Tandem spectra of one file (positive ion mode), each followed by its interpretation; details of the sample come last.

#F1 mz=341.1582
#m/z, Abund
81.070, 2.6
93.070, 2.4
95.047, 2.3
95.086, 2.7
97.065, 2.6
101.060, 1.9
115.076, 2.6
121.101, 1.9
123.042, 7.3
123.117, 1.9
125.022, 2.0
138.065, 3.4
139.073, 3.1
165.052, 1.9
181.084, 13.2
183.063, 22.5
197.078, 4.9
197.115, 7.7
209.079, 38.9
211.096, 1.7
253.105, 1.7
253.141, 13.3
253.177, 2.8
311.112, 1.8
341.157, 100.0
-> Best ion formula, uncertain: C15H26NaO7+. Estimated probability 0.60. Retention 8.9 min.
Fragment ions: m/z 81.070 C6H9+; m/z 93.070 C7H9+; m/z 95.047 C4H8NaO+; m/z 95.086 C7H11+; m/z 97.065 C6H9O+; m/z 101.060 C5H9O2+; m/z 115.076 C6H11O2+; m/z 121.101 C9H13+; m/z 123.042 C5H8NaO2+; m/z 123.117 C9H15+; m/z 125.022 C4H6NaO3+; m/z 139.073 C6H12NaO2+; m/z 165.052 C7H10NaO3+; m/z 181.084 C8H14NaO3+; m/z 183.063 C7H12NaO4+; m/z 197.078 C8H14NaO4+; m/z 197.115 C9H18NaO3+; m/z 209.079 C9H14NaO4+; m/z 211.096 C11H15O4+; m/z 253.105 C11H18NaO5+; m/z 253.141 C12H22NaO4+; m/z 253.177 C13H26NaO3+; m/z 311.112 C13H20NaO7+; m/z 341.157 C15H26NaO7+ precursor

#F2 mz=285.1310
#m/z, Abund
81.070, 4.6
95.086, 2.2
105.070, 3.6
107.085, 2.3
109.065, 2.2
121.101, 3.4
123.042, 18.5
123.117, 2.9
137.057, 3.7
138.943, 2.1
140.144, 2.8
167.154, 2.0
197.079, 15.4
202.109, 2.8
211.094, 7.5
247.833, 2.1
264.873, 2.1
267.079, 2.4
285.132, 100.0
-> Best ion formula, uncertain: C12H22NaO6+. Estimated probability 0.65. Retention 8.8 min.
Fragment ions: m/z 81.070 C6H9+; m/z 95.086 C7H11+; m/z 105.070 C8H9+; m/z 107.085 C8H11+; m/z 109.065 C7H9O+; m/z 121.101 C9H13+; m/z 123.042 C5H8NaO2+; m/z 123.117 C9H15+; m/z 137.057 C6H10NaO2+; m/z 197.079 C8H14NaO4+; m/z 211.094 C9H16NaO4+; m/z 285.132 C12H22NaO6+ precursor

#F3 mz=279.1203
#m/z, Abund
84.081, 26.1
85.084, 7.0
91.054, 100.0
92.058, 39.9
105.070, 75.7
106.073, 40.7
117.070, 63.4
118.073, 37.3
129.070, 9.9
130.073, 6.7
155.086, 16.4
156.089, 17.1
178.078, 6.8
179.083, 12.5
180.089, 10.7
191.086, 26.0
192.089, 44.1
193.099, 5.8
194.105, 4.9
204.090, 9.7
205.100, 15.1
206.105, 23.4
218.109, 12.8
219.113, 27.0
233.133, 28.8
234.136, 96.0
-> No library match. Formula: undetermined. Small ions: 155.086 C12H11+, 129.070 C10H9+, 117.070 C9H9+, 105.070 C8H9+, 91.054 C7H7+, 84.081 C5H10N+. Retention 9.0 min.

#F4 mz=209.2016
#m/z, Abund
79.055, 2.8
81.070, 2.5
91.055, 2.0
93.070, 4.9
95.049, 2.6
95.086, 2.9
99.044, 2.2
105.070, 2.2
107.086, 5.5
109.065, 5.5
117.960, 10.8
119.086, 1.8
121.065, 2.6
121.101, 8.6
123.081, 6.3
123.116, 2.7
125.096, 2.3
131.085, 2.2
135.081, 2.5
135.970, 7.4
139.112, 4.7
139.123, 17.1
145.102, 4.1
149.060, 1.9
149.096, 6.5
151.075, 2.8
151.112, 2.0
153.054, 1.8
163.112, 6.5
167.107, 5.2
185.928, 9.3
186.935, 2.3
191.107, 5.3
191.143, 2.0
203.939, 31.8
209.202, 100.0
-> Best ion formula, uncertain: C13H25N2+. This scan alone may not settle the call. Retention 8.7 min.

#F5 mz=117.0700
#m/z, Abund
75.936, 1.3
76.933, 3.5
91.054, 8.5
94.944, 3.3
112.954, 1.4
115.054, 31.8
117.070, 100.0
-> Ion formula C9H9+; adduct and structure open. Retention 8.9 min.

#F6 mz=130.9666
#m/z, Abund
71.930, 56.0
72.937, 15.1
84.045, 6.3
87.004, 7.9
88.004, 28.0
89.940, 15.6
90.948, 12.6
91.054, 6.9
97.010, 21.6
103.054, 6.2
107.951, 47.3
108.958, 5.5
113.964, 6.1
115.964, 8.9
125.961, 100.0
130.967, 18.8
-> Likely inorganic or metal-containing ion. Estimated probability 0.80. Retention 8.7 min.

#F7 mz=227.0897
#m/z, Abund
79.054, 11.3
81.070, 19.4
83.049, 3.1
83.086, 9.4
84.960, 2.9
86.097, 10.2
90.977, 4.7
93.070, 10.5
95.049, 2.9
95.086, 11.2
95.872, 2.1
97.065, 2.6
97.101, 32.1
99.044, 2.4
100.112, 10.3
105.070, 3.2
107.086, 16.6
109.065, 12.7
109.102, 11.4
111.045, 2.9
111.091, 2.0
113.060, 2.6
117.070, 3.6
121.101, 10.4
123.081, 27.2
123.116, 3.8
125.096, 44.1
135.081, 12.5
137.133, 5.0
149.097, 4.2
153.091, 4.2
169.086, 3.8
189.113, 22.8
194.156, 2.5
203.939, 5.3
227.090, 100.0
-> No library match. Formula: undetermined. Small ions: 123.116 C9H15+, 121.101 C9H13+, 117.070 C9H9+, 105.070 C8H9+, 99.044 C5H7O2+, 97.101 C7H13+, 95.086 C7H11+, 93.070 C7H9+, 83.086 C6H11+, 81.070 C6H9+. Retention 8.8 min.

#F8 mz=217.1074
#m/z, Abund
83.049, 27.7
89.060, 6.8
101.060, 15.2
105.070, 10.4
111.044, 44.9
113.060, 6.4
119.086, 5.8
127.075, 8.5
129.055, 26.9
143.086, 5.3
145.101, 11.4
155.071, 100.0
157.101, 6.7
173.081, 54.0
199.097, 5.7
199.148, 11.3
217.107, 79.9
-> [M+H]+ of C10H16O5; best candidate, uncertain: Lactone G (AA-DEG), O=C1CCCCC(=O)OCCOCCO1. Estimated probability 0.61. Retention 8.9 min.
Ranked candidates for C10H16O5 [M+H]+: Lactone G (AA-DEG), O=C1CCCCC(=O)OCCOCCO1, p=0.61; something else, p=0.39
Fragment ions: m/z 83.049 C5H7O+; m/z 89.060 C4H9O2+; m/z 101.060 C5H9O2+; m/z 105.070 C8H9+; m/z 111.044 C6H7O2+; m/z 113.060 C6H9O2+; m/z 119.086 C9H11+; m/z 127.075 C7H11O2+; m/z 129.055 C6H9O3+; m/z 155.071 C8H11O3+; m/z 173.081 C8H13O4+; m/z 199.097 C10H15O4+; m/z 217.107 C10H17O5+ precursor

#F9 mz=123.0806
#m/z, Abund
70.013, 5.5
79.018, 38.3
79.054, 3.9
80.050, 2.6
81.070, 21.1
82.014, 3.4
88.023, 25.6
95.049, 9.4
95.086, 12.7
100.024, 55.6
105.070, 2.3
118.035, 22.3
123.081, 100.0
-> Ion C8H11O+, likely [M+H]+ of C8H10O; structure open. Retention 8.6 min.

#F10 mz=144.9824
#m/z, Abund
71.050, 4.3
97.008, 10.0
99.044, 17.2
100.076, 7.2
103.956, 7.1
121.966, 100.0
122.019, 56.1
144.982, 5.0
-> Likely inorganic or metal-containing ion. This scan alone may not settle the call. Estimated probability 0.78. Retention 8.8 min.

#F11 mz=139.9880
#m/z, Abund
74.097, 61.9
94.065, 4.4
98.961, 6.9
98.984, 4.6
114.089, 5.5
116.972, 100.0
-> Likely inorganic or metal-containing ion. This scan alone may not settle the call. Estimated probability 0.78. Retention 9.0 min.

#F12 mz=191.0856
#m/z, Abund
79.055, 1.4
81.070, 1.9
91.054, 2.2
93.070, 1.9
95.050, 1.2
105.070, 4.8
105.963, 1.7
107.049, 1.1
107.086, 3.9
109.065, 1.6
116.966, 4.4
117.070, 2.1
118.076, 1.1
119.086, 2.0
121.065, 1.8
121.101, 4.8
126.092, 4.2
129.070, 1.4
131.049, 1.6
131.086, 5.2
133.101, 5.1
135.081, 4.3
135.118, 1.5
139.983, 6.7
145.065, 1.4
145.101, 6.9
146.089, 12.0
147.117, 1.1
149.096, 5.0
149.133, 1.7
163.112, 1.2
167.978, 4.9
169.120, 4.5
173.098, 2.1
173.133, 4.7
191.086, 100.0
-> Ion formula C15H11+; adduct and structure open. Possibly formed in the source. Retention 9.0 min.

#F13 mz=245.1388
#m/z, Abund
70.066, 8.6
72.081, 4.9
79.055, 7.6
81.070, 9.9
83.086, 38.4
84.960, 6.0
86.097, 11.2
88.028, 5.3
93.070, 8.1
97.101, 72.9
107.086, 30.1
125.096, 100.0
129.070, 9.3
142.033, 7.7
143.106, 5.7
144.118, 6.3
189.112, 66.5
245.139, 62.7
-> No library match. Formula: undetermined. Losses from the precursor: C6H10O5 to 83.086. Small ions: 107.086 C8H11+, 97.101 C7H13+, 93.070 C7H9+, 86.097 C5H12N+, 83.086 C6H11+, 81.070 C6H9+, 79.055 C6H7+, 70.066 C4H8N+. Retention 8.8 min.

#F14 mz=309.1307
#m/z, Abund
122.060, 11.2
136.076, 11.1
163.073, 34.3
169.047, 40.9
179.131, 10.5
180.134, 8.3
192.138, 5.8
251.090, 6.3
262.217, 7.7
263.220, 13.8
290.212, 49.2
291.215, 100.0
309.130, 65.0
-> Ion formula C14H22NaO6+; adduct and structure open. This scan alone may not settle the call. Retention 8.8 min.

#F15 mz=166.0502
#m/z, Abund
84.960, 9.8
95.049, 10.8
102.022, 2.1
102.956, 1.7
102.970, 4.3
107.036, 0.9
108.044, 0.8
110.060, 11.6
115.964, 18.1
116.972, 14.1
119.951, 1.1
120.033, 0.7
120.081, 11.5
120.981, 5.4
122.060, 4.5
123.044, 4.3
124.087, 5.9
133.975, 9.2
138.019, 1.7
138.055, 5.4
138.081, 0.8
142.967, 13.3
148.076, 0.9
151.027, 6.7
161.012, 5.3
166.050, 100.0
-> Best ion formula, uncertain: C8H8NO3+. Retention 9.0 min.

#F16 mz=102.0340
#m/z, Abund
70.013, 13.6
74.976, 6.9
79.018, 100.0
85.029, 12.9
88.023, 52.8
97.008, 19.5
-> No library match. Formula: undetermined. Retention 8.6 min.

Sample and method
Sample origin: Solanum lycopersicum
Acquired on: Q Exactive
Extract: moist swab (50% ethanol)
Method: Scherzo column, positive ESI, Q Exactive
Material: Surface
Study: Tomato Endophyte Positive Mode
Tags: Tomato, Endophyte
Repository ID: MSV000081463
